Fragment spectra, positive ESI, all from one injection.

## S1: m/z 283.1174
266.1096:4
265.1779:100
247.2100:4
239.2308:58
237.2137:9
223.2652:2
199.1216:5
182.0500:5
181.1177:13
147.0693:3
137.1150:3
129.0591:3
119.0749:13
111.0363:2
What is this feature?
Ion formula probably C14H19O6+. A better scan would help confirm this. Some main peaks are unassigned, so the spectrum may be mixed. Eluted at 379 s.

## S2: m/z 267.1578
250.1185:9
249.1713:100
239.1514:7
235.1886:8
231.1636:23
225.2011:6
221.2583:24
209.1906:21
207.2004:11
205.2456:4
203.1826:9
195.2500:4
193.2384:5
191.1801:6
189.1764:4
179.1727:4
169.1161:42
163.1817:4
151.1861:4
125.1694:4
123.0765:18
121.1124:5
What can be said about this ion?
The ion is C15H23O4+. A better scan would help confirm this. Some main peaks are unassigned, so the spectrum may be mixed. Eluted at 321 s.

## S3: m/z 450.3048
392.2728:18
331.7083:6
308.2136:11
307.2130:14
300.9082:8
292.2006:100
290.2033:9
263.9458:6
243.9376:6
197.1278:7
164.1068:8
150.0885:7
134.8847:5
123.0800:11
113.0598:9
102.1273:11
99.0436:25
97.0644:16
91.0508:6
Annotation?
Small ions: 113.0598 C6H9O2+, 102.1273 C6H16N+. Formula: undetermined. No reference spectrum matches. Eluted at 352 s.

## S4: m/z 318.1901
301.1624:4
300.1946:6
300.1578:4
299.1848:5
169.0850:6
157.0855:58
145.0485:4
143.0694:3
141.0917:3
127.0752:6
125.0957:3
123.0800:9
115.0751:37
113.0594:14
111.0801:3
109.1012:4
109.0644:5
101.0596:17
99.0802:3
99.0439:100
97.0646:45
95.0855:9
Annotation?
Candidate ion formulas, none certain: C15H28NO6+ (93% of fragment height). If C15H28NO6+: peaks explained: 169.0850 C9H13O3+, 157.0855 C8H13O3+, 145.0485 C6H9O4+, 127.0752 C7H11O2+, 123.0800 C8H11O+, 115.0751 C6H11O2+, 113.0594 C6H9O2+, 109.0644 C7H9O+, 101.0596 C5H9O2+, 99.0439 C5H7O2+, 97.0646 C6H9O+, 95.0855 C7H11+. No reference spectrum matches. Eluted at 342 s.

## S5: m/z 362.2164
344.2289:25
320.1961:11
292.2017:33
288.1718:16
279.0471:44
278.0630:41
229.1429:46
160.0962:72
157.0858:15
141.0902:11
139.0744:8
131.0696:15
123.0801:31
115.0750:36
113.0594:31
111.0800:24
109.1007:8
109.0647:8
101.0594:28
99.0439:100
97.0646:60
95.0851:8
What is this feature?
The ion is C17H32NO7+. A better scan would help confirm this. Eluted at 387 s.
Fragment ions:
  95.0851 C7H11+
  97.0646 C6H9O+
  99.0439 C5H7O2+
  101.0594 C5H9O2+
  109.0647 C7H9O+
  109.1007 C8H13+
  111.0800 C7H11O+
  113.0594 C6H9O2+
  115.0750 C6H11O2+
  123.0801 C8H11O+
  131.0696 C6H11O3+
  139.0744 C8H11O2+
  141.0902 C8H13O2+
  157.0858 C8H13O3+
  160.0962 C7H14NO3+
  229.1429 C12H21O4+

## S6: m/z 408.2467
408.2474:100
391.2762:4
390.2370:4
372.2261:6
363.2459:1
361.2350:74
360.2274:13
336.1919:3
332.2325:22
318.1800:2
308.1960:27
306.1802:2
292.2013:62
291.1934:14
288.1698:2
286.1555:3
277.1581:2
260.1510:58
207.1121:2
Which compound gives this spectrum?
Ion formula probably C21H34N3O5+. Eluted at 402 s.
Fragment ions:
  260.1510 C15H20N2O2+•
  292.2013 C16H26N3O2+
  308.1960 C16H26N3O3+
  332.2325 C19H30N3O2+ (loss of C2H4O3)
  360.2274 C20H30N3O3+ (loss of CH4O2)
  361.2350 C20H31N3O3+•
  372.2261 C21H30N3O3+ (loss of 2 H2O)
  390.2370 C21H32N3O4+ (loss of H2O)
  408.2474 precursor

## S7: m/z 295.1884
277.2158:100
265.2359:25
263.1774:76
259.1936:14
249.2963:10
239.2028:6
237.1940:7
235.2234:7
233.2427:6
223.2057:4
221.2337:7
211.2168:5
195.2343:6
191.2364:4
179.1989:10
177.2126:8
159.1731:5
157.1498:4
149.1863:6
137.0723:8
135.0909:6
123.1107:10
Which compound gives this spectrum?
Ion formula probably C17H27O4+. A better scan would help confirm this. Some main peaks are unassigned, so the spectrum may be mixed. Eluted at 351 s.

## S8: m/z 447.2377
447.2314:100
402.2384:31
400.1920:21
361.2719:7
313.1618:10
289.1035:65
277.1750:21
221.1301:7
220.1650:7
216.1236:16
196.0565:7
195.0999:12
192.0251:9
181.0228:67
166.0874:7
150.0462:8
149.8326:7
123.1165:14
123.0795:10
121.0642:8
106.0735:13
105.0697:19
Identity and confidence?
Small ions: 123.1165 C9H15+, 105.0697 C8H9+. Formula: undetermined. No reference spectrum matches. Eluted at 396 s.

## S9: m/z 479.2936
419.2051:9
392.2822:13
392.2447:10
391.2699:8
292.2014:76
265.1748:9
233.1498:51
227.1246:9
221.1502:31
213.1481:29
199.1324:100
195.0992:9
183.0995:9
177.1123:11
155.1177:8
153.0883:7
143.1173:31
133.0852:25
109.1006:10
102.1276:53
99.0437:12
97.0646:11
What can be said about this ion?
Small ions: 109.1006 C8H13+, 102.1276 C6H16N+. Formula: undetermined. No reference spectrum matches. Eluted at 360 s.

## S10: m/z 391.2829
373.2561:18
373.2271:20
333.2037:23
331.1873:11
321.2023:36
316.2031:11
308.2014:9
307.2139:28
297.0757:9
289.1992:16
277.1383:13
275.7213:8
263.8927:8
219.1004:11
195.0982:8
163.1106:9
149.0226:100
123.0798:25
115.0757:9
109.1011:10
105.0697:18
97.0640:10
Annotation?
Small ions: 115.0757 C6H11O2+, 109.1011 C8H13+, 105.0697 C8H9+. Formula: undetermined. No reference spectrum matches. Eluted at 408 s.

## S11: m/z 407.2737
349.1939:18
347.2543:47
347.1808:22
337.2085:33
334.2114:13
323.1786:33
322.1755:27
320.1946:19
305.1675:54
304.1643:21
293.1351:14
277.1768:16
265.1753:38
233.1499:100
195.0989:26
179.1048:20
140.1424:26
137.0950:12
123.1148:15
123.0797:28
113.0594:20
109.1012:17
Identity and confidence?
Small ions: 140.1424 C9H18N+, 109.1012 C8H13+. Formula: undetermined. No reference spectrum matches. Eluted at 321 s.

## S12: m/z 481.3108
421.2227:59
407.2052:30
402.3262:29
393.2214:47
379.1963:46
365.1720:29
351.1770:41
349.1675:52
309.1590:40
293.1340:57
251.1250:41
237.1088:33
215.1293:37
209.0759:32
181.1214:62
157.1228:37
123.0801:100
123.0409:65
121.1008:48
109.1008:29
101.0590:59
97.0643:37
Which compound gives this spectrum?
Small ions: 157.1228 C9H17O2+, 121.1008 C9H13+, 109.1008 C8H13+. Formula: undetermined. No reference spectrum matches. Eluted at 309 s.

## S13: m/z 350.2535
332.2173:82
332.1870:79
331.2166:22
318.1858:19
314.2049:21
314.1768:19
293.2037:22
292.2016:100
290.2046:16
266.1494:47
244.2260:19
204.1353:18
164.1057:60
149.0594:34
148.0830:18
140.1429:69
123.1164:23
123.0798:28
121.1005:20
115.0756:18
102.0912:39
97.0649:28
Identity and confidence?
Small ions: 140.1429 C9H18N+, 123.1164 C9H15+, 121.1005 C9H13+, 115.0756 C6H11O2+, 97.0649 C6H9O+. Formula: undetermined. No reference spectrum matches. Eluted at 346 s.

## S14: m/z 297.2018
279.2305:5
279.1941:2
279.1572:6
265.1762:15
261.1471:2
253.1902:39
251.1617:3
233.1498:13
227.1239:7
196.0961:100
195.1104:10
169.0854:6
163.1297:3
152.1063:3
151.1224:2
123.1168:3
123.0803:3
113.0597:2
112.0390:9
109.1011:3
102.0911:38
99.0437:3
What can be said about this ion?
Neutral losses: CH4O to 265.1762. Formula: undetermined. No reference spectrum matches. Eluted at 351 s.

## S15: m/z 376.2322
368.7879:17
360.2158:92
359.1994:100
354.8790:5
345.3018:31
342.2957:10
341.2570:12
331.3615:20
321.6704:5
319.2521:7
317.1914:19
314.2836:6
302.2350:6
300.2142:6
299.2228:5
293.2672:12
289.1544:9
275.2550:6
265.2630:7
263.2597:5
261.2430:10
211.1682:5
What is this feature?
Ion formula probably C18H34NO7+. A better scan would help confirm this. Eluted at 307 s.

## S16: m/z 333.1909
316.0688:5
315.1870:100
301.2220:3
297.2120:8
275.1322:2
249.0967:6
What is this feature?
The ion is C17H25N4O3+. A better scan would help confirm this. Some main peaks are unassigned, so the spectrum may be mixed. Eluted at 390 s.

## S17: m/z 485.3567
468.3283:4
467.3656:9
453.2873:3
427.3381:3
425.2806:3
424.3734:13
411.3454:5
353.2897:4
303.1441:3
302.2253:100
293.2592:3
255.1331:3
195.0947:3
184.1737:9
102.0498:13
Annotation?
The ion is C26H49N2O6+. A better scan would help confirm this. Some main peaks are unassigned, so the spectrum may be mixed. Eluted at 327 s.

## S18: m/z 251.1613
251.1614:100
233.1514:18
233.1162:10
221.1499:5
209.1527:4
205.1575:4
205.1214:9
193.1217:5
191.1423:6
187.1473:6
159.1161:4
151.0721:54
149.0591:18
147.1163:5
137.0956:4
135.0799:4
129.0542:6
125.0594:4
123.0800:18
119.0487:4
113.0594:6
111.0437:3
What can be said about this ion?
Ion formula probably C10H23N2O5+. The call may need more than this one scan. Eluted at 323 s.

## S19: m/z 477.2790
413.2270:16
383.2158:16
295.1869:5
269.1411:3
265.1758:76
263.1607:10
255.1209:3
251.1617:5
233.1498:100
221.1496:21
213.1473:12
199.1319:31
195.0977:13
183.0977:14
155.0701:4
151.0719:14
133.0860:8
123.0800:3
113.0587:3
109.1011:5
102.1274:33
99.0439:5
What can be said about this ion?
Small ions: 133.0860 C6H13O3+, 102.1274 C6H16N+. Candidate ion formulas, none certain: C22H41N2O9+ (95% of fragment height). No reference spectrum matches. Eluted at 358 s.

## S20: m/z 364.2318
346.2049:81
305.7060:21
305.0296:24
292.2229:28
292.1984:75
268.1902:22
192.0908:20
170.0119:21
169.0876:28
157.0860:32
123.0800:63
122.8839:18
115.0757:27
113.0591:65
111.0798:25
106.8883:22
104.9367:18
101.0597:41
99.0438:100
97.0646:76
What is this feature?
Small ions: 157.0860 C8H13O3+, 115.0757 C6H11O2+. Formula: undetermined. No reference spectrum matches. Eluted at 312 s.

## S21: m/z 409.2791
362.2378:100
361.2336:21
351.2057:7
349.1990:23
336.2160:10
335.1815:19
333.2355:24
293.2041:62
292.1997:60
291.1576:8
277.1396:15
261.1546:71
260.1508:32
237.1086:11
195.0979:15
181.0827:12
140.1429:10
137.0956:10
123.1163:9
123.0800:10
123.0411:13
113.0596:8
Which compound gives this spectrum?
Small ions: 140.1429 C9H18N+, 123.1163 C9H15+. Formula: undetermined. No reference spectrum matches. Eluted at 369 s.

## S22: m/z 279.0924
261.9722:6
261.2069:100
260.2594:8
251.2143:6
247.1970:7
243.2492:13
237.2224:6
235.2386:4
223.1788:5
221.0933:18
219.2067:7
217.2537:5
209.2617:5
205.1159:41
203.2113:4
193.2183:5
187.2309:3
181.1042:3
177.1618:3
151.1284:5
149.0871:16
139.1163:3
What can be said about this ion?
Ion formula probably C18H16OP+. A better scan would help confirm this. Some main peaks are unassigned, so the spectrum may be mixed. Eluted at 405 s.

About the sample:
Sample origin: Homo sapiens
Acquired on: LTQ Orbitrap Velos
Sample metadata: material: primary lung fibroblasts; method: lipidomics LC-MS/MS, HSST3 column, positive mode; treatment: mock infection (control); time: 12 h
Dataset: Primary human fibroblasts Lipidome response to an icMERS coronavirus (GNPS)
